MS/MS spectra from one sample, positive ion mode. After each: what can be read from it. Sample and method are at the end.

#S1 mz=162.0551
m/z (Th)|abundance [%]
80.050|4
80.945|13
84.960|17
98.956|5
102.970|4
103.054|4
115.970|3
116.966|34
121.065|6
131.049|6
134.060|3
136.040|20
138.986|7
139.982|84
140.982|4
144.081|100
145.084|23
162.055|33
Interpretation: Best ion formula, uncertain: C9H8NO2+. Possibly formed in the source. Some main peaks are unassigned, so the spectrum may be mixed. Observed at 1.4 min.

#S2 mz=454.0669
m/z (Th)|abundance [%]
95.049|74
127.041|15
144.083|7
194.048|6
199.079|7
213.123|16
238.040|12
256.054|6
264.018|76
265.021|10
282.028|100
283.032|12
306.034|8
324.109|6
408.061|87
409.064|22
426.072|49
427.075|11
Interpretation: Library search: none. Formula: undetermined. Precursor loses CO to 426.072, CH2O2 to 408.061. By mass alone: 95.049 C6H7O+. Observed at 1.4 min.

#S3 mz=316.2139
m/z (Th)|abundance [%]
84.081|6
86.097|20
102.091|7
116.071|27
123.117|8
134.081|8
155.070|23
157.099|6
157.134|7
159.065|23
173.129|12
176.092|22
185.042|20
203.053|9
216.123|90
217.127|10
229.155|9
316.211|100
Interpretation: C16H30NO5+; most likely C16H29NO5 as [M+H]+. No structure assigned. Estimated probability 0.73. Observed at 1.5 min.
Peak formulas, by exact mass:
  84.081: C5H10N+
  86.097: C5H12N+
  102.091: C5H12NO+
  116.071: C5H10NO2+
  123.117: C9H15+
  134.081: C5H12NO3+
  155.070: C8H11O3+
  159.065: C7H11O4+
  176.092: C7H14NO4+
  216.123: C10H18NO4+
  316.211: C16H30NO5+ (precursor)
Ranked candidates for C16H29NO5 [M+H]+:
  COC(=O)CCC(=O)OCCN1C(C)(C)CC(O)CC1(C)C, p=8%
  C=C(CC(=O)OC)OOCCN1C(C)(C)CC(O)CC1(C)C, p=3%
  not listed, p=89%

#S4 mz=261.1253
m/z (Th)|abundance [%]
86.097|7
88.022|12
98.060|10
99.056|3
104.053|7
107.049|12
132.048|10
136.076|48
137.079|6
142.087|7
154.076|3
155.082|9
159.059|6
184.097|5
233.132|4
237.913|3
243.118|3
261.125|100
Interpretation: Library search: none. Formula: undetermined. By mass alone: 155.082 C7H11N2O2+, 142.087 C7H12NO2+, 136.076 C8H10NO+, 107.049 C7H7O+, 98.060 C5H8NO+, 86.097 C5H12N+. Observed at 1.5 min.

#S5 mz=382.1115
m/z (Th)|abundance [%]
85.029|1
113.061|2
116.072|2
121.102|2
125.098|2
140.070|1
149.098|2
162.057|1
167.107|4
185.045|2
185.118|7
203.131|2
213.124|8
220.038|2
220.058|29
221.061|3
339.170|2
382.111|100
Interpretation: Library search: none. Formula: undetermined. Precursor loses C6H10O5 to 220.058. By mass alone: 167.107 C10H15O2+. Observed at 1.5 min.

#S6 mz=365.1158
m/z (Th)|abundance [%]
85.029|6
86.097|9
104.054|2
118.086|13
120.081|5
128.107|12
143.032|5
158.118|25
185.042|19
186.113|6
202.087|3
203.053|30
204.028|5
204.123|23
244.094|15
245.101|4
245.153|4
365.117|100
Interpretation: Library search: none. Formula: undetermined. By mass alone: 158.118 C8H16NO2+, 128.107 C7H14NO+, 120.081 C8H10N+, 118.086 C5H12NO2+, 86.097 C5H12N+, 85.029 C4H5O2+. Observed at 1.5 min.

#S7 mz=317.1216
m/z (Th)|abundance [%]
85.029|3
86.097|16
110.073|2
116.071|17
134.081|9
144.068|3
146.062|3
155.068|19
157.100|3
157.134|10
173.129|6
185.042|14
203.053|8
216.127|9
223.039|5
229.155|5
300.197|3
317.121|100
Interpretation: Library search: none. Formula: undetermined. Precursor loses C6H10O5 to 155.068. By mass alone: 134.081 C5H12NO3+, 116.071 C5H10NO2+, 86.097 C5H12N+, 85.029 C4H5O2+. Observed at 1.5 min.

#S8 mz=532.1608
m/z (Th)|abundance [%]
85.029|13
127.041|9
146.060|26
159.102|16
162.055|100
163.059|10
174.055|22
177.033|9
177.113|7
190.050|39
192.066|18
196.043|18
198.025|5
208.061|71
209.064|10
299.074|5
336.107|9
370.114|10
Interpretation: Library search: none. Formula: undetermined. By mass alone: 159.102 C8H15O3+, 85.029 C4H5O2+. Observed at 1.5 min.

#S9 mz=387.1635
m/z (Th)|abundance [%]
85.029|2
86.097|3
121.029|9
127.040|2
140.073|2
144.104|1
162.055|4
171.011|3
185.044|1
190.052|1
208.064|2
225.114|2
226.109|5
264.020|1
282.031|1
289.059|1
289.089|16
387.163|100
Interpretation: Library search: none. Formula: undetermined. By mass alone: 127.040 C6H7O3+, 86.097 C5H12N+, 85.029 C4H5O2+. Observed at 1.5 min.

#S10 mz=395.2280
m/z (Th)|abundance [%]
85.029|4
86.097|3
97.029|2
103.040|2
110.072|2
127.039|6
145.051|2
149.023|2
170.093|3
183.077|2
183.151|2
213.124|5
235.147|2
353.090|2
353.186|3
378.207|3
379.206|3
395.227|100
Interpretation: C17H32N4NaO5+; most likely C17H32N4O5 as [M+Na]+. No structure assigned. Another ion of the same compound would help confirm this. Estimated probability 0.74. Observed at 1.5 min.
Peak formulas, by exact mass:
  85.029: C4H5O2+
  86.097: C5H12N+
  97.029: C5H5O2+
  127.039: C6H7O3+
  145.051: C7H5N4+
  149.023: C8H5O3+
  170.093: C7H12N3O2+
  183.077: C8H11N2O3+
  213.124: C10H17N2O3+
  395.227: C17H32N4NaO5+ (precursor)

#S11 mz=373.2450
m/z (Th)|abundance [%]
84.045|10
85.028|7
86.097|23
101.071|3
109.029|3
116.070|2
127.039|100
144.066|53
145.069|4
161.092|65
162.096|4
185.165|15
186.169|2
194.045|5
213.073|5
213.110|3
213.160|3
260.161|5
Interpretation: C17H33N4O5+; most likely C17H32N4O5 as [M+H]+. No structure assigned. Estimated probability 0.80. Observed at 1.5 min.
Peak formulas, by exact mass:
  84.045: C4H6NO+
  85.028: C4H5O2+
  86.097: C5H12N+
  127.039: C6H7O3+
  144.066: C6H10NO3+
  161.092: C6H13N2O3+
  185.165: C10H21N2O+
  194.045: C9H8NO4+
  260.161: C11H22N3O4+

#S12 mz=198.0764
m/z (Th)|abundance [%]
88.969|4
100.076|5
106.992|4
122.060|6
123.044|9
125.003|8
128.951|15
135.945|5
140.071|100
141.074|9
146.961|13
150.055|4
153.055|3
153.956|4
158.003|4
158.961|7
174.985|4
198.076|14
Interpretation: C9H12NO4+; most likely C9H11NO4 as [M+H]+. No structure assigned. A better scan would help confirm this. Estimated probability 0.72. Observed at 1.6 min.
Peak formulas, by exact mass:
  100.076: C5H10NO+ (loss of C4H2O3)
  122.060: C7H8NO+ (loss of C2H4O3)
  123.044: C7H7O2+ (loss of C2H5NO2)
  140.071: C7H10NO2+ (loss of C2H2O2)
  150.055: C8H8NO2+ (loss of CH4O2)
  198.076: C9H12NO4+ (precursor)

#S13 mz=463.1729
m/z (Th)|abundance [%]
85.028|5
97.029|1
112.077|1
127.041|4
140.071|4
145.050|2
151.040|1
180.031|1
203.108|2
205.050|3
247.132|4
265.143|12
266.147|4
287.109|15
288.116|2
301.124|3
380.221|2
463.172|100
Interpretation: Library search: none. Formula: undetermined. By mass alone: 140.071 C7H10NO2+, 97.029 C5H5O2+, 85.028 C4H5O2+. Observed at 1.6 min.

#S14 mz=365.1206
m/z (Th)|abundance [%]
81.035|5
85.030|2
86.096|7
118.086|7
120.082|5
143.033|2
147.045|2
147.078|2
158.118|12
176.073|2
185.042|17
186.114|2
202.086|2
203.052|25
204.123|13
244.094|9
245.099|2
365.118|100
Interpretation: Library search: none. Formula: undetermined. By mass alone: 158.118 C8H16NO2+, 118.086 C5H12NO2+, 86.096 C5H12N+. Observed at 1.6 min.

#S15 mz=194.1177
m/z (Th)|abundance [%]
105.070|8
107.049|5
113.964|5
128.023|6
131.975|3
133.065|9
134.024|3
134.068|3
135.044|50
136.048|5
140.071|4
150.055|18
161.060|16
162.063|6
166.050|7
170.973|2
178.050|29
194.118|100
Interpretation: Best ion formula, uncertain: C11H16NO2+. Estimated probability 0.79. Observed at 1.6 min.
Peak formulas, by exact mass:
  105.070: C8H9+ (loss of C3H7NO2)
  107.049: C7H7O+ (loss of C4H9NO)
  133.065: C9H9O+ (loss of C2H7NO)
  135.044: C8H7O2+ (loss of C3H9N)
  140.071: C7H10NO2+ (loss of C4H6)
  150.055: C8H8NO2+ (loss of C3H8)
  194.118: C11H16NO2+ (precursor)

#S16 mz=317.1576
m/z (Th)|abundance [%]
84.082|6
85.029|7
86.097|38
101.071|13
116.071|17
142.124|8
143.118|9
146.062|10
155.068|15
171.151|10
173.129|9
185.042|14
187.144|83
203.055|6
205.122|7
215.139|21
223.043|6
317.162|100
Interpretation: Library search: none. Formula: undetermined. By mass alone: 173.129 C8H17N2O2+, 143.118 C7H15N2O+, 116.071 C5H10NO2+, 101.071 C4H9N2O+, 86.097 C5H12N+. Observed at 1.6 min.

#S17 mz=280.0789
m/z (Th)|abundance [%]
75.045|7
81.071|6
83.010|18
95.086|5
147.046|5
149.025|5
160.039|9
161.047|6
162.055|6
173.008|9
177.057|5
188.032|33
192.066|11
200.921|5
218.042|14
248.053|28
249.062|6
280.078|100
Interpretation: Best ion formula, uncertain: C11H15NNaO6+. A better scan would help confirm this. Estimated probability 0.76. Observed at 1.6 min.
Peak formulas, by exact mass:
  75.045: C3H7O2+
  81.071: C6H9+
  83.010: C2H4NaO2+
  95.086: C7H11+
  160.039: C9H6NO2+
  161.047: C9H7NO2+•
  162.055: C9H8NO2+
  173.008: C6H5O6+
  188.032: C8H7NNaO3+ (loss of C3H8O3)
  192.066: C10H10NO3+ (loss of CH5NaO3)
  218.042: C9H9NNaO4+ (loss of C2H6O2)
  248.053: C10H11NNaO5+ (loss of CH4O)
  249.062: C10H12NNaO5+•
  280.078: C11H15NNaO6+ (precursor)

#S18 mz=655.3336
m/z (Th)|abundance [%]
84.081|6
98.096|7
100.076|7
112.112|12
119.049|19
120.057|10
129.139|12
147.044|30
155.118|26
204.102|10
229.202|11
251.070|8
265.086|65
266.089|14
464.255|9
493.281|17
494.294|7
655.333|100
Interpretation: C34H47N4O9+; most likely C34H46N4O9 as [M+H]+. No structure assigned. Estimated probability 0.77. Observed at 1.6 min.
Peak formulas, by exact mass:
  84.081: C5H10N+
  98.096: C6H12N+
  100.076: C5H10NO+
  112.112: C7H14N+
  119.049: C8H7O+
  120.057: C8H8O+•
  129.139: C7H17N2+
  147.044: C9H7O2+
  155.118: C8H15N2O+
  204.102: C12H14NO2+
  229.202: C11H25N4O+
  251.070: C16H11O3+
  265.086: C17H13O3+
  464.255: C27H34N3O4+
  493.281: C28H37N4O4+
  655.333: C34H47N4O9+ (precursor)

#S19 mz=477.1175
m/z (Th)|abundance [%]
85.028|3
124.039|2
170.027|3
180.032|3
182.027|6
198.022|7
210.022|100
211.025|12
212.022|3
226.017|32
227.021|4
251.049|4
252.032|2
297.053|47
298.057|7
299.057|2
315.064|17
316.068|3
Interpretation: C18H25N2O11S+; most likely C18H24N2O11S as [M+H]+. No structure assigned. Estimated probability 0.75. Observed at 1.6 min.
Peak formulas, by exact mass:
  182.027: C8H8NO2S+
  198.022: C8H8NO3S+
  210.022: C9H8NO3S+
  226.017: C9H8NO4S+
  297.053: C12H13N2O5S+
  315.064: C12H15N2O6S+

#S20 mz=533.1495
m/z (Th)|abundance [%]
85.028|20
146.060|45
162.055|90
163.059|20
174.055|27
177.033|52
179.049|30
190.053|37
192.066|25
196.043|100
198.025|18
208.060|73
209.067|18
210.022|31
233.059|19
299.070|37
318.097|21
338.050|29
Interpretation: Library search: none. Formula: undetermined. By mass alone: 85.028 C4H5O2+. Observed at 1.6 min.

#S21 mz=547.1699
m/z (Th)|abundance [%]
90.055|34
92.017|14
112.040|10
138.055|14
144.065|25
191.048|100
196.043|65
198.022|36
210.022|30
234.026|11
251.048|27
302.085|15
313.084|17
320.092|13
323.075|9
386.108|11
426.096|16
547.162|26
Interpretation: Best ion formula, uncertain: C21H31N4O11S+. Estimated probability 0.63. Observed at 1.6 min.
Peak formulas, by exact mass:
  90.055: C3H8NO2+
  92.017: C2H6NOS+
  112.040: C5H6NO2+
  138.055: C7H8NO2+
  144.065: C6H10NO3+
  196.043: C9H10NO2S+
  198.022: C8H8NO3S+
  210.022: C9H8NO3S+
  234.026: C7H8NO8+
  302.085: C16H16NO3S+
  313.084: C13H17N2O5S+
  386.108: C16H20NO10+
  426.096: C17H20N3O8S+

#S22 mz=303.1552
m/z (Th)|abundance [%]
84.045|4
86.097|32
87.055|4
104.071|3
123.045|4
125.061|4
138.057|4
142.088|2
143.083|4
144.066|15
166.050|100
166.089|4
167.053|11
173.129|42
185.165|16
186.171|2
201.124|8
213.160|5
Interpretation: C13H23N2O6+; most likely C13H19NO6 as [M+NH4]+. No structure assigned. A better scan would help confirm this. Estimated probability 0.71. Observed at 1.6 min.
Peak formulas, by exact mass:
  84.045: C4H6NO+
  86.097: C5H12N+
  144.066: C6H10NO3+
  166.050: C8H8NO3+
  173.129: C8H17N2O2+
  185.165: C10H21N2O+
  201.124: C9H17N2O3+
  213.160: C11H21N2O2+ (loss of C2H2O4)

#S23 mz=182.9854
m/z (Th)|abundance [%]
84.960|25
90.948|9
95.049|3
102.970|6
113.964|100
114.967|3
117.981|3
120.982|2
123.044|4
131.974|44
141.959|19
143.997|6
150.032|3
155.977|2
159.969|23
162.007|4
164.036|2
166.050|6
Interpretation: Reads as inorganic or metal-containing ion. Estimated probability 0.80. Observed at 1.6 min.

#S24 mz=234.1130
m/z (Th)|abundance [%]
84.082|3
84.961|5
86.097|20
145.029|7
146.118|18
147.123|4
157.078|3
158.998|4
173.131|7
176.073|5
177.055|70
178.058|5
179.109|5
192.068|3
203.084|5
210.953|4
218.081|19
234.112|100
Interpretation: C13H16NO3+; most likely C13H15NO3 as [M+H]+. No structure assigned. Estimated probability 0.77. Observed at 1.6 min.
Peak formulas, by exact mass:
  84.082: C5H10N+
  86.097: C5H12N+
  145.029: C9H5O2+ (loss of C4H11NO)
  177.055: C10H9O3+ (loss of C3H7N)
  218.081: C12H12NO3+ (loss of CH4)
  234.112: C13H16NO3+ (precursor)

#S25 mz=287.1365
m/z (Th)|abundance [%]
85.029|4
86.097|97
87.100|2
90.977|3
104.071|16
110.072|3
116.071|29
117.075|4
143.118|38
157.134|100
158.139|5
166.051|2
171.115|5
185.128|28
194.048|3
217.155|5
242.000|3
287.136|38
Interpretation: Tentatively Propacetamol, CCN(CC)CC(=O)Oc1ccc(NC(C)=O)cc1 (C14H20N2O3, [M+Na]+). A better scan would help confirm this. Estimated probability 0.54. Observed at 1.6 min.
Peak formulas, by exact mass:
  85.029: C4H5O2+
  86.097: C5H12N+
  104.071: C4H10NO2+
  116.071: C5H10NO2+
  143.118: C7H15N2O+
  157.134: C8H17N2O+
  185.128: C9H17N2O2+
  287.136: C14H20N2NaO3+ (precursor)
Ranked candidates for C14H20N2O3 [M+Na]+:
  Propacetamol, CCN(CC)CC(=O)Oc1ccc(NC(C)=O)cc1, p=54%
  not listed, p=46%

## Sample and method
Sample origin: Zea mays
MS platform: Q-Exactive
Study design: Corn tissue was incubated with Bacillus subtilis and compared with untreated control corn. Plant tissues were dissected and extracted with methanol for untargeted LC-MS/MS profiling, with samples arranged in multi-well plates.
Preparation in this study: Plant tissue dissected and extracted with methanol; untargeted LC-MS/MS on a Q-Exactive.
Treatment: untreated control
Material: corn plant tissue
Extract: methanol
Study: Corn-Bacillus Interaction V
